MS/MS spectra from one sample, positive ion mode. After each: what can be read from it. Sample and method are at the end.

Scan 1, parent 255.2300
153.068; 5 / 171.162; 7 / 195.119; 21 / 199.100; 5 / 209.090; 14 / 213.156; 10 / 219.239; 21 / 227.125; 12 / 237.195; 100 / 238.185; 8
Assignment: The ion is C16H31O2+. This scan alone may not settle the call. Much of the strong signal is not assigned to this ion. Retention time: 8.4 min.

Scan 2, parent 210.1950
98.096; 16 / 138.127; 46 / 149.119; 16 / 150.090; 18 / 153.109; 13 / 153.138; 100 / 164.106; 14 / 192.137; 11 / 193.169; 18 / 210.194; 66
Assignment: Likely formula C12H23N3 ([M+H]+, ion C12H24N3+). Confidence 0.84. Retention time: 9.2 min.
Peak formulas, by exact mass: 210.194 = C12H24N3+ precursor; 193.169 = C12H21N2+ loss of NH3; 153.138 = C9H17N2+ loss of C3H7N; 149.119 = C10H15N+•; 138.127 = C9H16N+ loss of C3H8N2; 98.096 = C6H12N+

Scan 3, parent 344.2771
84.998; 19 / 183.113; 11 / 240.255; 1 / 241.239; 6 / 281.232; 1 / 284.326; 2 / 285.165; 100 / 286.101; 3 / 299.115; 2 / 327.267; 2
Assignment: Best ion formula, uncertain: C19H38NO4+. This scan alone may not settle the call. Much of the strong signal is not assigned to this ion. Retention time: 8.7 min.

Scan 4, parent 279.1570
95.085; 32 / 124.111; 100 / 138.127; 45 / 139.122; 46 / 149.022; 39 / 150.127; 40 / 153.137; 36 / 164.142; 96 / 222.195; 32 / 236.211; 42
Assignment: Best ion formula, uncertain: C16H23O4+. Retention time: 8.2 min.

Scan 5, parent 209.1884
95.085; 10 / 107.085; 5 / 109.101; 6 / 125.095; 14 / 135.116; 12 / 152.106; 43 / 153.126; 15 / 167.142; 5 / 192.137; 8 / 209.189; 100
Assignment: Likely formula C14H24O ([M+H]+, ion C14H25O+). Confidence 0.86. Retention time: 9.5 min.
Peak formulas, by exact mass: 209.189 = C14H25O+ precursor; 167.142 = C11H19O+ loss of C3H6; 153.126 = C10H17O+ loss of C4H8; 135.116 = C10H15+ loss of C4H10O; 125.095 = C8H13O+ loss of C6H12; 109.101 = C8H13+; 107.085 = C8H11+; 95.085 = C7H11+

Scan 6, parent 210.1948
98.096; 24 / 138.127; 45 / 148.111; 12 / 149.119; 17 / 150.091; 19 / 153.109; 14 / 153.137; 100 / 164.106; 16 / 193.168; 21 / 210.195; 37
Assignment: Likely formula C12H23N3 ([M+H]+, ion C12H24N3+). Confidence 0.84. Retention time: 8.2 min.
Peak formulas, by exact mass: 210.195 = C12H24N3+ precursor; 193.168 = C12H21N2+ loss of NH3; 153.137 = C9H17N2+ loss of C3H7N; 149.119 = C10H15N+•; 138.127 = C9H16N+ loss of C3H8N2; 98.096 = C6H12N+

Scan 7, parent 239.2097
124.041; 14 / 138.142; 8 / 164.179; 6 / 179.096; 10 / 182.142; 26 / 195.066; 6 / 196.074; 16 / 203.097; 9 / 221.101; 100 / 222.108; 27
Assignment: The ion is C14H27N2O+. This scan alone may not settle the call. Much of the strong signal is not assigned to this ion. Retention time: 8.5 min.

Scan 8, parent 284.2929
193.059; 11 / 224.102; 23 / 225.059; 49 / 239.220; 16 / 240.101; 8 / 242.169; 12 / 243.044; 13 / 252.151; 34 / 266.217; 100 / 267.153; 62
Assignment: Best ion formula, uncertain: C18H38NO+. Much of the strong signal is not assigned to this ion. Retention time: 9.2 min.

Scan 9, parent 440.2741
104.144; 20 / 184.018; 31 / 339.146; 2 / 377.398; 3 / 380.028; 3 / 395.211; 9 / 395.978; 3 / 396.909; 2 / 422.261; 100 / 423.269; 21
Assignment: The ion is C20H43NO7P+. This scan alone may not settle the call. Retention time: 9.6 min.

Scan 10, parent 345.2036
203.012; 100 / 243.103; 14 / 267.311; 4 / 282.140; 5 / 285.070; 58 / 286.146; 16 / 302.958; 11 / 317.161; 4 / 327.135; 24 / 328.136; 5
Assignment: The ion is C21H29O4+. This scan alone may not settle the call. Much of the strong signal is not assigned to this ion. Retention time: 8.3 min.

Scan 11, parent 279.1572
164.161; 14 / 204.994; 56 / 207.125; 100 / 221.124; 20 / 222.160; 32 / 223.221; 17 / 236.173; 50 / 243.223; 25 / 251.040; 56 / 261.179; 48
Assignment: Best ion formula, uncertain: C16H23O4+. This scan alone may not settle the call. Much of the strong signal is not assigned to this ion. Retention time: 9.3 min.

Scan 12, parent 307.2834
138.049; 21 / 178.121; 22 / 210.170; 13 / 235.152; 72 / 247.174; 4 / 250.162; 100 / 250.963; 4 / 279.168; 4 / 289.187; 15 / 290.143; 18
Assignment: The ion is C18H35N4+. This scan alone may not settle the call. Much of the strong signal is not assigned to this ion. Retention time: 8.4 min.

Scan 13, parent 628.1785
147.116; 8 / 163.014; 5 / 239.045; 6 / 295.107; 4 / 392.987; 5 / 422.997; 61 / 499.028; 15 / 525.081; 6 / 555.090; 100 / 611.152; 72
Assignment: Ranked ion formulas (unconfirmed): C34H31ClN3O7+ 0.16. Losses from the precursor: NH3 to 611.152. By mass alone: 147.116 C11H15+. Retention time: 8.8 min.

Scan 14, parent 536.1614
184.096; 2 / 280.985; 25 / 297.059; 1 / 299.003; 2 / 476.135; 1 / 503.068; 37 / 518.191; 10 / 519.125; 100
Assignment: Reads as siloxane background ion. This scan alone may not settle the call. Confidence 0.93. Retention time: 8.9 min.

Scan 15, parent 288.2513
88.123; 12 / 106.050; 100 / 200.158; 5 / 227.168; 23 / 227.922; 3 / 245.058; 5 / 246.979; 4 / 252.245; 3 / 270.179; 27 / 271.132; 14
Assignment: Best ion formula, uncertain: C16H34NO3+. This scan alone may not settle the call. Confidence 0.69. Retention time: 8.7 min.
Candidates for C16H33NO3 [M+H]+, with the chance of each: Lauryl diethanolamide, CCCCCCCCCCCC(=O)N(CCO)CCO, p=0.23; something else, p=0.77
Peak formulas, by exact mass: 106.050 = C3H8NO3+

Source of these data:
Species: Mus musculus
This injection: material: lung; method: LC-MS/MS lipidomics, HSS T3 column, Velos Orbitrap, positive mode; strain: C57BL/6J
Dataset: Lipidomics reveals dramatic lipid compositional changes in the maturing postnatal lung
